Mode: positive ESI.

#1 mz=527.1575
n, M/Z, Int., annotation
1, 167.0314, 9, C6H8NaO4+
2, 203.0524, 22, C6H12NaO6+
3, 206.1059, 8, 
4, 218.9976, 7, C3H7O11+
5, 275.0670, 7, 
6, 364.3907, 9, 
7, 365.1050, 85, C12H22NaO11+
8, 366.1082, 19, 
9, 367.1105, 11, 
10, 527.1584, 100, C18H32NaO16+ (precursor)
Ion C18H32NaO16+, likely [M+Na]+ of C18H32O16; structure open. Estimated probability 0.75. It comes off at 92 s.
Candidates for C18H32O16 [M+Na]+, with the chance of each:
Melezitose, OCC1OC(OC2C(O)C(CO)OC2(CO)OC2OC(CO)C(O)C(O)C2O)C(O)C(O)C1O, p=0.10
not listed, p=0.90

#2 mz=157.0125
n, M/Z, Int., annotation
1, 53.0025, 5, C3HO+
2, 55.0189, 20, 
3, 68.9973, 100, C3HO2+
4, 71.0114, 6, 
5, 89.9280, 7, 
6, 96.9342, 6, 
7, 111.0074, 69, C5H3O3+
8, 112.0109, 11, 
9, 129.0172, 6, C5H5O4+
10, 139.0025, 16, 
Ion C6H5O5+, likely [M+H]+ of C6H4O5; structure open. This scan alone may not settle the call. Estimated probability 0.84. It comes off at 126 s.
Candidates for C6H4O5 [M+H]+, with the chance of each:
4-hydroxy-6-oxopyran-2-carboxylic acid, O=C(O)c1cc(O)cc(=O)o1, p=0.19
2-hydroxy-6-oxopyran-4-carboxylic acid, O=C(O)c1cc(O)oc(=O)c1, p=0.08
not listed, p=0.73

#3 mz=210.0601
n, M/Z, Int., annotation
1, 68.9965, 32, C3HO2+
2, 87.0077, 6, C3H3O3+
3, 109.1279, 6, 
4, 111.0074, 16, C5H3O3+
5, 129.0179, 100, C5H5O4+
6, 130.0230, 21, 
7, 139.0029, 36, 
8, 147.0314, 6, 
9, 157.0139, 32, C6H5O5+
10, 175.0238, 6, C6H7O6+
Likely Citric acid, O=C(O)CC(O)(CC(=O)O)C(=O)O (C6H8O7, [M+NH4]+). Estimated probability 0.81. It comes off at 122 s.
Candidates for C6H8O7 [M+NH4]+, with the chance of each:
Citric acid, O=C(O)CC(O)(CC(=O)O)C(=O)O, p=0.81
not listed, p=0.19

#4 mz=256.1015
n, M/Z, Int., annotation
1, 57.0343, 39, C3H5O+
2, 59.0492, 33, C3H7O+
3, 85.0279, 56, C4H5O2+
4, 101.0233, 36, C4H5O3+
5, 115.0387, 37, C5H7O3+
6, 129.0178, 88, C5H5O4+
7, 157.0125, 81, C6H5O5+
8, 161.0441, 37, C6H9O5+
9, 189.0380, 100, 
10, 203.0547, 85, C8H11O6+
Ion formula probably C8H18NO8+. Estimated probability 0.58. It comes off at 86 s.

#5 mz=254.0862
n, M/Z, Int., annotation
1, 45.0332, 13, C2H5O+
2, 103.0388, 15, C4H7O3+
3, 129.0167, 19, 
4, 131.0336, 48, C5H7O4+
5, 141.0169, 14, 
6, 145.0494, 16, C6H9O4+
7, 159.0294, 100, C6H7O5+
8, 161.0474, 15, 
9, 189.0380, 29, 
10, 219.0486, 28, C8H11O7+
Composition C8H16NO8+; not identified further. This scan alone may not settle the call. Estimated probability 0.90. It comes off at 130 s.

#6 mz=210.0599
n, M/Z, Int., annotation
1, 68.9972, 26, C3HO2+
2, 87.0710, 6, 
3, 111.0077, 16, C5H3O3+
4, 127.0400, 7, 
5, 129.0182, 100, C5H5O4+
6, 132.0488, 9, 
7, 139.0030, 23, 
8, 147.0268, 16, 
9, 157.0132, 33, C6H5O5+
10, 158.0167, 8, 
Likely Citric acid, O=C(O)CC(O)(CC(=O)O)C(=O)O (C6H8O7, [M+NH4]+). Class: Carboxylic acids and derivatives. Estimated probability 0.80. It comes off at 111 s.
Candidates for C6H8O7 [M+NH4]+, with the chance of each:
Citric acid, O=C(O)CC(O)(CC(=O)O)C(=O)O, p=0.80
not listed, p=0.20

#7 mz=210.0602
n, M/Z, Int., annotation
1, 45.0329, 12, C2H5O+
2, 68.9972, 49, C3HO2+
3, 85.0283, 16, C4H5O2+
4, 111.0062, 29, 
5, 115.0377, 12, 
6, 129.0175, 100, C5H5O4+
7, 139.0019, 64, 
8, 145.0484, 10, 
9, 147.0272, 12, 
10, 157.0124, 53, C6H5O5+
Likely Citric acid, O=C(O)CC(O)(CC(=O)O)C(=O)O (C6H8O7, [M+NH4]+). Estimated probability 0.80. It comes off at 112 s.
Candidates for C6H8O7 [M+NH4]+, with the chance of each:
Citric acid, O=C(O)CC(O)(CC(=O)O)C(=O)O, p=0.80
not listed, p=0.20

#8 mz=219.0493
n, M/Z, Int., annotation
1, 45.0331, 40, C2H5O+
2, 47.0508, 16, 
3, 59.0153, 15, 
4, 61.0284, 20, C2H5O2+
5, 71.0129, 100, C3H3O2+
6, 75.0442, 20, C3H7O2+
7, 131.0321, 29, 
8, 145.0510, 14, 
9, 157.0660, 17, 
10, 159.0285, 32, C6H7O5+
Ion formula probably C8H11O7+. This scan alone may not settle the call. Estimated probability 0.88. It comes off at 130 s.
Candidates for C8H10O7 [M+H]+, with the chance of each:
CC(=O)OC1OC2C(O)C(=O)OC2C1O, p=0.11
dimethyl (2S,3S)-3-hydroxy-5-oxooxolane-2,3-dicarboxylate, COC(=O)C1OC(=O)CC1(O)C(=O)OC (in silico), p=0.03
not listed, p=0.86

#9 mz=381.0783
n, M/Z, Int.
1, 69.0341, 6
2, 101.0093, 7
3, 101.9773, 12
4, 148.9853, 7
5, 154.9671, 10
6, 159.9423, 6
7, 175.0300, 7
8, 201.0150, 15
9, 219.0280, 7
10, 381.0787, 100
Ion formula probably C15H18NaO10+. This scan alone may not settle the call. It comes off at 90 s.

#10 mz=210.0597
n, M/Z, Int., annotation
1, 61.0281, 30, C2H5O2+
2, 68.9989, 25, 
3, 83.0135, 15, C4H3O2+
4, 85.0276, 11, C4H5O2+
5, 126.8756, 12, 
6, 129.0186, 100, C5H5O4+
7, 139.0023, 50, 
8, 145.0526, 13, 
9, 157.0145, 34, 
10, 175.0236, 14, C6H7O6+
[M+NH4]+ of C6H8O7; best candidate, uncertain: Citric acid, O=C(O)CC(O)(CC(=O)O)C(=O)O. This scan alone may not settle the call. Estimated probability 0.53. It comes off at 110 s.
Candidates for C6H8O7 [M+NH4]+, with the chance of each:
Citric acid, O=C(O)CC(O)(CC(=O)O)C(=O)O, p=0.53
not listed, p=0.47

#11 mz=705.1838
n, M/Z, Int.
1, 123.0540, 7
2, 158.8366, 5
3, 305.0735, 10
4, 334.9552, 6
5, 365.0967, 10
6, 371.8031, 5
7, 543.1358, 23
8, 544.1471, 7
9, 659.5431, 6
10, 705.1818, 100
Ion formula probably C27H38NaO20+. This scan alone may not settle the call. It comes off at 89 s.

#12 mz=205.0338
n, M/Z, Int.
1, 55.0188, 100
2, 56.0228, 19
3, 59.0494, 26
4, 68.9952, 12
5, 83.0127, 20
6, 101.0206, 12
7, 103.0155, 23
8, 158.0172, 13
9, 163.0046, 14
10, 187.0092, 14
Ion formula probably C7H9O7+. It comes off at 120 s.

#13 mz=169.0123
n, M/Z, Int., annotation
1, 51.0229, 21, C4H3+
2, 68.9966, 11, C3HO2+
3, 79.0188, 12, 
4, 94.0639, 10, 
5, 95.0119, 41, C5H3O2+
6, 97.0260, 13, 
7, 123.0077, 100, 
8, 141.0166, 31, 
9, 145.0242, 10, 
10, 159.0231, 10, 
Ion C7H5O5+, likely [M+H]+ of C7H4O5; structure open. This scan alone may not settle the call. Estimated probability 0.88. It comes off at 131 s.
Candidates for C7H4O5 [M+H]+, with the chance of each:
3-(2,5-dioxofuran-3-yl)prop-2-enoic acid, O=C(O)C=CC1=CC(=O)OC1=O, p=0.17
6-formyl-4-oxopyran-2-carboxylic acid, O=Cc1cc(=O)cc(C(=O)O)o1, p=0.06
O=Cc1cc(C(=O)O)oc(=O)c1 (in silico), p=0.04
O=Cc1ccc(C(=O)O)oc1=O (in silico), p=0.03
not listed, p=0.70

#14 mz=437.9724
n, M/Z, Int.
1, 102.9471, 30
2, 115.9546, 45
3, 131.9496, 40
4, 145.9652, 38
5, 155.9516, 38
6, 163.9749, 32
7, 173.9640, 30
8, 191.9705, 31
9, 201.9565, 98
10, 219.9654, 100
Likely inorganic or metal-containing ion. Estimated probability 0.65. It comes off at 128 s.

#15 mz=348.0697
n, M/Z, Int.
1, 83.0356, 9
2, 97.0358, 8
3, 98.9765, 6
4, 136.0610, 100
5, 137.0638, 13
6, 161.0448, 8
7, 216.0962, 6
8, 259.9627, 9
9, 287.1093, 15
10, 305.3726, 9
Ion C10H15N5O7P+, likely [M+H]+ of C10H14N5O7P; structure open. Estimated probability 0.89. It comes off at 124 s.
Candidates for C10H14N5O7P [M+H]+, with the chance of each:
2'-Deoxyguanosine 5'-monophosphate, Nc1nc(O)c2ncn(C3CC(O)C(COP(=O)(O)O)O3)c2n1, p=0.25
3'-AMP, Nc1ncnc2c1ncn2C1OC(CO)C(OP(=O)(O)O)C1O, p=0.04
2'-Adenylic acid, Nc1ncnc2c1ncn2C1OC(CO)C(O)C1OP(=O)(O)O, p=0.04
not listed, p=0.67

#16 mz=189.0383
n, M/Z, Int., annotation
1, 55.0177, 40, C3H3O+
2, 57.0343, 100, C3H5O+
3, 65.0412, 18, 
4, 73.0265, 15, 
5, 80.9714, 15, 
6, 87.0433, 38, C4H7O2+
7, 89.0224, 17, C3H5O3+
8, 100.0408, 17, 
9, 101.0240, 71, C4H5O3+
10, 157.0134, 82, C6H5O5+
Ion C7H9O6+, likely [M+H]+ of C7H8O6; structure open. This scan alone may not settle the call. Estimated probability 0.85. It comes off at 95 s.
Candidates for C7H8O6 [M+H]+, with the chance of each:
COC(=O)C(O)C1OC(=O)C=C1O, p=0.07
COC(=O)C1OC(=O)C(O)=C1OC (in silico), p=0.06
methyl 5-hydroxy-3,4-dioxooxane-2-carboxylate, COC(=O)C1OCC(O)C(=O)C1=O, p=0.05
not listed, p=0.82

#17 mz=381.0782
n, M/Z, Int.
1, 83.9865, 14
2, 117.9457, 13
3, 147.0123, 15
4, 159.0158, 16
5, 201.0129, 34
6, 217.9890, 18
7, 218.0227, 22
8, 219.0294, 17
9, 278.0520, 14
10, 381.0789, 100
Ion formula probably C15H18NaO10+. This scan alone may not settle the call. It comes off at 91 s.

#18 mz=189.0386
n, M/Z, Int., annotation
1, 45.0332, 57, C2H5O+
2, 55.0173, 100, C3H3O+
3, 57.0344, 69, C3H5O+
4, 71.0121, 42, C3H3O2+
5, 73.0291, 27, C3H5O2+
6, 87.0444, 24, C4H7O2+
7, 101.0233, 57, C4H5O3+
8, 115.0387, 24, C5H7O3+
9, 145.0192, 21, 
10, 157.0134, 24, C6H5O5+
Ion C7H9O6+, likely [M+H]+ of C7H8O6; structure open. Estimated probability 0.89. It comes off at 118 s.
Candidates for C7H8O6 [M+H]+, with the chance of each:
5-(1-hydroxy-2-methoxyethyl)oxolane-2,3,4-trione, COCC(O)C1OC(=O)C(=O)C1=O, p=0.05
COC1=C(O)C(=O)OC1C(=O)CO (in silico), p=0.04
COC(=O)C1OC(=O)C(O)=C1OC (in silico), p=0.04
not listed, p=0.87

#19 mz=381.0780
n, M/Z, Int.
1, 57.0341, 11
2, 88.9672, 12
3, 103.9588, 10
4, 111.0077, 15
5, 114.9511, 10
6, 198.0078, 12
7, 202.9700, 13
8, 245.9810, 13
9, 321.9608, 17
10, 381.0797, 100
Likely inorganic or metal-containing ion. Estimated probability 0.65. It comes off at 105 s.

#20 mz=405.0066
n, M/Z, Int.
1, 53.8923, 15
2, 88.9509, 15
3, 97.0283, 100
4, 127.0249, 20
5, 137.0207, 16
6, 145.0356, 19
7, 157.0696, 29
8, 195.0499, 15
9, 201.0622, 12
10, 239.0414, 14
Composition C9H15N2O12P2+; not identified further. This scan alone may not settle the call. It comes off at 128 s.

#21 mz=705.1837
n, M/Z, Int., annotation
1, 250.9373, 4, 
2, 259.9856, 6, 
3, 273.9465, 5, 
4, 363.8931, 4, 
5, 478.9554, 5, C12H8NaO19+
6, 543.1321, 38, C21H28NaO15+
7, 544.1107, 5, 
8, 544.1365, 5, 
9, 689.6741, 4, 
10, 705.1859, 100, C27H38NaO20+ (precursor)
Ion formula probably C27H38NaO20+. This scan alone may not settle the call. Estimated probability 0.80. It comes off at 89 s.

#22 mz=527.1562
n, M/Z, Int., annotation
1, 167.0347, 9, C8H7O4+
2, 203.0527, 7, C6H12NaO6+
3, 239.2804, 3, 
4, 322.9310, 3, 
5, 347.0992, 3, 
6, 365.1075, 74, C14H21O11+
7, 366.1062, 12, 
8, 527.1573, 100, C18H32NaO16+ (precursor)
Ion C18H32NaO16+, likely [M+Na]+ of C18H32O16; structure open. Class: Organooxygen compounds. Estimated probability 0.89. It comes off at 82 s.
Candidates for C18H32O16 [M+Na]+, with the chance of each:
Melezitose, OCC1OC(OC2C(O)C(CO)OC2(CO)OC2OC(CO)C(O)C(O)C2O)C(O)C(O)C1O, p=0.10
not listed, p=0.90

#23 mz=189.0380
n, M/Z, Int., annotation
1, 45.0331, 41, C2H5O+
2, 55.0180, 35, C3H3O+
3, 57.0336, 100, C3H5O+
4, 73.0292, 13, C3H5O2+
5, 87.0436, 20, C4H7O2+
6, 101.0254, 24, 
7, 115.0403, 13, 
8, 145.0107, 16, 
9, 157.0151, 30, 
10, 158.0425, 12, 
Ion C7H9O6+, likely [M+H]+ of C7H8O6; structure open. This scan alone may not settle the call. Estimated probability 0.84. It comes off at 118 s.
Candidates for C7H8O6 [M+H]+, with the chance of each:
COC(=O)C(O)C1OC(=O)C=C1O, p=0.07
COC(=O)C1OC(=O)C(O)=C1OC (in silico), p=0.06
methyl 5-hydroxy-3,4-dioxooxane-2-carboxylate, COC(=O)C1OCC(O)C(=O)C1=O, p=0.05
not listed, p=0.82

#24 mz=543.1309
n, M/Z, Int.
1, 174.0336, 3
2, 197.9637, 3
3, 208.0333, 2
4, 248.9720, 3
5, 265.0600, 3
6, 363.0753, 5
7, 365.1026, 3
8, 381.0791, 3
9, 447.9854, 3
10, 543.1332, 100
Ion formula probably C21H28NaO15+. This scan alone may not settle the call. It comes off at 90 s.

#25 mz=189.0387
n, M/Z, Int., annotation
1, 45.0338, 38, C2H5O+
2, 55.0177, 57, C3H3O+
3, 57.0333, 100, C3H5O+
4, 58.0356, 11, 
5, 71.0132, 15, C3H3O2+
6, 85.0274, 12, C4H5O2+
7, 87.0453, 30, 
8, 101.0238, 60, C4H5O3+
9, 129.0171, 18, C5H5O4+
10, 157.0111, 34, 
Ion C7H9O6+, likely [M+H]+ of C7H8O6; structure open. This scan alone may not settle the call. Estimated probability 0.85. It comes off at 117 s.
Candidates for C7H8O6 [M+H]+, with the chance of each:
COC(=O)C(O)C1OC(=O)C=C1O, p=0.07
COC(=O)C1OC(=O)C(O)=C1OC (in silico), p=0.06
methyl 5-hydroxy-3,4-dioxooxane-2-carboxylate, COC(=O)C1OCC(O)C(=O)C1=O, p=0.05
not listed, p=0.82

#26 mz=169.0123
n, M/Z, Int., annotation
1, 51.0232, 8, C4H3+
2, 77.0020, 8, 
3, 83.0115, 10, 
4, 95.0117, 45, C5H3O2+
5, 96.0155, 9, 
6, 100.0108, 11, 
7, 123.0072, 100, 
8, 124.0140, 11, 
9, 141.0198, 10, 
10, 150.0495, 9, 
Ion C7H5O5+, likely [M+H]+ of C7H4O5; structure open. This scan alone may not settle the call. Estimated probability 0.88. It comes off at 130 s.
Candidates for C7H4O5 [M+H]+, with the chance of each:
3-(2,5-dioxofuran-3-yl)prop-2-enoic acid, O=C(O)C=CC1=CC(=O)OC1=O, p=0.17
6-formyl-4-oxopyran-2-carboxylic acid, O=Cc1cc(=O)cc(C(=O)O)o1, p=0.06
O=Cc1cc(C(=O)O)oc(=O)c1 (in silico), p=0.04
O=Cc1ccc(C(=O)O)oc1=O (in silico), p=0.03
not listed, p=0.70

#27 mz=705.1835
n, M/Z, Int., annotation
1, 305.0682, 4, 
2, 324.9821, 5, 
3, 343.0274, 3, 
4, 344.9679, 6, 
5, 365.1094, 4, 
6, 374.9519, 4, C4H7O20+
7, 543.1387, 25, C16H31O20+
8, 544.1309, 11, 
9, 545.1604, 6, 
10, 705.1865, 100, C27H38NaO20+ (precursor)
Ion formula probably C27H38NaO20+. This scan alone may not settle the call. Estimated probability 0.80. It comes off at 90 s.

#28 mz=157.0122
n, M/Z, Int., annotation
1, 55.0187, 15, C3H3O+
2, 56.0197, 7, 
3, 57.0012, 6, 
4, 68.9973, 100, C3HO2+
5, 97.9174, 7, 
6, 111.0068, 75, C5H3O3+
7, 111.0275, 7, 
8, 112.0118, 15, 
9, 112.9879, 6, 
10, 139.0020, 21, 
Ion C6H5O5+, likely [M+H]+ of C6H4O5; structure open. This scan alone may not settle the call. Estimated probability 0.84. It comes off at 127 s.
Candidates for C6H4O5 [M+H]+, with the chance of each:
4-hydroxy-6-oxopyran-2-carboxylic acid, O=C(O)c1cc(O)cc(=O)o1, p=0.19
2-hydroxy-6-oxopyran-4-carboxylic acid, O=C(O)c1cc(O)oc(=O)c1, p=0.08
not listed, p=0.73

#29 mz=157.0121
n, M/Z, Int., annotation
1, 44.9958, 12, 
2, 55.0179, 39, C3H3O+
3, 57.0339, 9, C3H5O+
4, 68.9967, 100, C3HO2+
5, 70.9577, 11, 
6, 84.9921, 12, C3HO3+
7, 88.9678, 9, 
8, 111.0071, 74, C5H3O3+
9, 129.0170, 11, 
10, 139.0042, 33, 
Ion C6H5O5+, likely [M+H]+ of C6H4O5; structure open. This scan alone may not settle the call. Estimated probability 0.78. It comes off at 113 s.
Candidates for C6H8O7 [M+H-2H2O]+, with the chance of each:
Citric acid, O=C(O)CC(O)(CC(=O)O)C(=O)O, p=0.11
not listed, p=0.89

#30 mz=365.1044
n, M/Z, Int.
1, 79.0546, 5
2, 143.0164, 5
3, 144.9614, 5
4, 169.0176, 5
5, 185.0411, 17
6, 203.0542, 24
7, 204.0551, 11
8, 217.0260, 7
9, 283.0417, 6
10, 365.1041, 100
Ion C12H22NaO11+, likely [M+Na]+ of C12H22O11; structure open. It comes off at 105 s.

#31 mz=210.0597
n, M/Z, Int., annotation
1, 45.0327, 7, C2H5O+
2, 68.9975, 24, C3HO2+
3, 111.0077, 29, C5H3O3+
4, 121.0163, 6, 
5, 129.0181, 100, C5H5O4+
6, 139.0020, 43, 
7, 140.0064, 7, 
8, 147.0277, 7, C5H7O5+
9, 157.0131, 36, C6H5O5+
10, 161.0114, 6, 
Likely Citric acid, O=C(O)CC(O)(CC(=O)O)C(=O)O (C6H8O7, [M+NH4]+). Class: Carboxylic acids and derivatives. Estimated probability 0.80. It comes off at 122 s.
Candidates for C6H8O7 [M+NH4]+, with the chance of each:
Citric acid, O=C(O)CC(O)(CC(=O)O)C(=O)O, p=0.80
not listed, p=0.20

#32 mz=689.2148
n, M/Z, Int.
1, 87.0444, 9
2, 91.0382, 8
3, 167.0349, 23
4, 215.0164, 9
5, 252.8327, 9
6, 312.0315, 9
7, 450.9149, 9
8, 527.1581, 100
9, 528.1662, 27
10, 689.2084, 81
By mass alone: 91.0382 C3H7O3+, 87.0444 C4H7O2+. No formula scored well. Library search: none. It comes off at 93 s.

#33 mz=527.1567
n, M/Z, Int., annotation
1, 167.0309, 10, C6H8NaO4+
2, 202.0018, 4, 
3, 275.0716, 4, 
4, 302.9601, 4, 
5, 333.0189, 4, 
6, 365.1056, 87, C12H22NaO11+
7, 366.1054, 4, 
8, 367.1010, 7, 
9, 395.9110, 5, 
10, 527.1576, 100, C18H32NaO16+ (precursor)
Ion C18H32NaO16+, likely [M+Na]+ of C18H32O16; structure open. Class: Organooxygen compounds. Estimated probability 0.70. It comes off at 91 s.

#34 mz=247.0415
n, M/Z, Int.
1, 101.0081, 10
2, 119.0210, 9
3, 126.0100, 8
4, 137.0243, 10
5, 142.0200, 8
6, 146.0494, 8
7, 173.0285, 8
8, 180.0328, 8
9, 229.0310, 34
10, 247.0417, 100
Ion formula probably C7H12NaO8+. This scan alone may not settle the call. It comes off at 82 s.

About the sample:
Organism or sample type: Nepenthes x ventrata
Acquired on: Bruker Daltonics maXis series
Extract: polar (methanol buffer)
Material: leaf blade
Time: 72 h
Treatment: untreated (no prey)
Method: concentrated injection, positive mode
Data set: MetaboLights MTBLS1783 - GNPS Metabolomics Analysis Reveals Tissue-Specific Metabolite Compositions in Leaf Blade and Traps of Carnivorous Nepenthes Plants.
Tags: GNPS Metabolomics MetaboLights
